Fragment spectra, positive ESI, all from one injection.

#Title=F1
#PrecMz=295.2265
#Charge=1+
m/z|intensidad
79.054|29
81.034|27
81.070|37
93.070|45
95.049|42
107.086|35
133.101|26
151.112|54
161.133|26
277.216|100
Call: C18H31O3+; most likely C18H30O3 as [M+H]+. No structure assigned. Likely class: Fatty Acyls. Confidence 0.98. Observed at 371 s.
Fragment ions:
79.054 C6H7+
81.034 C5H5O+
81.070 C6H9+
93.070 C7H9+
95.049 C6H7O+
107.086 C8H11+
133.101 C10H13+
151.112 C10H15O+
161.133 C12H17+
277.216 C18H29O2+ loss of H2O

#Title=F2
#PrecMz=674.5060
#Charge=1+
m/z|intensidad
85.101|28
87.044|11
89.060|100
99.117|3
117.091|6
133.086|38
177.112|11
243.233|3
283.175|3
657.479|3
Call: Tentatively CCCCCCCCCCCOCCOCCOCCOCCOCCOCCOCCOCCOCCOCCOCCO or a related isomer (C33H68O12, [M+NH4]+). Likely class: Organooxygen compounds. Confidence 0.61. Observed at 370 s.
Fragment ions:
85.101 C6H13+
87.044 C4H7O2+
89.060 C4H9O2+
117.091 C6H13O2+
133.086 C6H13O3+
177.112 C8H17O4+
Structure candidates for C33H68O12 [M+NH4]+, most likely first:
CCCCCCCCCCCOCCOCCOCCOCCOCCOCCOCCOCCOCCOCCOCCO (0.61)
other (0.39)

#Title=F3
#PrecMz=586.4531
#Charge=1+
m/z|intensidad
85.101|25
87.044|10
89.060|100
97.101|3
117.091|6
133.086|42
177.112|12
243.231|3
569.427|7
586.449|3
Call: Likely CCCCCCCCCCCOCCOCCOCCOCCOCCOCCOCCOCCOCCO or a close isomer (C29H60O10, [M+NH4]+). Likely class: Organooxygen compounds. Confidence 0.70. Observed at 372 s.
Fragment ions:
85.101 C6H13+
87.044 C4H7O2+
89.060 C4H9O2+
117.091 C6H13O2+
133.086 C6H13O3+
177.112 C8H17O4+
569.427 C29H61O10+ loss of NH3
586.449 C29H64NO10+ (precursor)
Structure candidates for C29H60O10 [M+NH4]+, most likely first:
CCCCCCCCCCCOCCOCCOCCOCCOCCOCCOCCOCCOCCO (0.70)
other (0.30)

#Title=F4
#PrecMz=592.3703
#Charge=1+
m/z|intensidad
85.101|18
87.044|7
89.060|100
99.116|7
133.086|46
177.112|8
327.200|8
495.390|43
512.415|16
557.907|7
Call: Tentatively CCCCCCCCCCCCOCCOCCOCCOCCOCCOCCOCCOS(=O)(=O)O or a related isomer (C26H54O11S, [M+NH4]+). Likely class: Organic sulfuric acids and derivatives. Confidence 0.55. Observed at 370 s.
Fragment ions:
85.101 C6H13+
87.044 C4H7O2+
89.060 C4H9O2+
99.116 C7H15+
133.086 C6H13O3+
177.112 C8H17O4+
327.200 C14H31O8+
495.390 C26H55O8+ loss of H3NO3S
Structure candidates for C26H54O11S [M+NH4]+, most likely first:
CCCCCCCCCCCCOCCOCCOCCOCCOCCOCCOCCOS(=O)(=O)O (0.55)
other (0.45)

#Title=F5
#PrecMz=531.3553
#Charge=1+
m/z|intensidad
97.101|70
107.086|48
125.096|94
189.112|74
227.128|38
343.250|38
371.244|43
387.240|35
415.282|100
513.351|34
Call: Ion formula probably C28H51O9+. A better scan would help confirm this. Confidence 0.80. Observed at 377 s.
Fragment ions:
97.101 C7H13+
107.086 C8H11+
125.096 C8H13O+
189.112 C9H17O4+
227.128 C12H19O4+
371.244 C20H35O6+

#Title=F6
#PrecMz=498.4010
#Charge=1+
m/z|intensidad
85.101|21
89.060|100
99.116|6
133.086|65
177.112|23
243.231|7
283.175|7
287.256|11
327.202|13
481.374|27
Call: Tentatively CCCCCCCCCCCOCCOCCOCCOCCOCCOCCOCCO or a related isomer (C25H52O8, [M+NH4]+). Likely class: Organooxygen compounds. Confidence 0.54. Observed at 375 s.
Fragment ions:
85.101 C6H13+
89.060 C4H9O2+
99.116 C7H15+
133.086 C6H13O3+
177.112 C8H17O4+
243.231 C15H31O2+
283.175 C12H27O7+
327.202 C14H31O8+
481.374 C25H53O8+ loss of NH3
Structure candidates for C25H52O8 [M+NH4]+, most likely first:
CCCCCCCCCCCOCCOCCOCCOCCOCCOCCOCCO (0.54)
other (0.46)

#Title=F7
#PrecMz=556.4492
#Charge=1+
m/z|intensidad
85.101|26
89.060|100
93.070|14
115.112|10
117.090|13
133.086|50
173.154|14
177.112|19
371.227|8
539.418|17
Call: By mass alone: 173.154 C10H21O2+, 133.086 C6H13O3+, 115.112 C7H15O+, 93.070 C7H9+, 89.060 C4H9O2+, 85.101 C6H13+. Possible markers: 133.086 (polyethylene glycol unit), 89.060 (polyethylene glycol unit). Formula: undetermined. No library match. Observed at 376 s.

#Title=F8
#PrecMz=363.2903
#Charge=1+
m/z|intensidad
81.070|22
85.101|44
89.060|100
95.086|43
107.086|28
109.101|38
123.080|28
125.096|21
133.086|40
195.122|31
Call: Ion formula probably C23H39O3+. This ion alone may not settle the call. Confidence 0.64. Observed at 376 s.
Fragment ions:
81.070 C6H9+
85.101 C6H13+
95.086 C7H11+
107.086 C8H11+
109.101 C8H13+
123.080 C8H11O+
125.096 C8H13O+

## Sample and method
Organism listed for the study: Homo sapiens
Mass spectrometer: Q Exactive
Extract: ethanol
Material: surface swab
Setting: house
Data set: Homechem LCMS data
MassIVE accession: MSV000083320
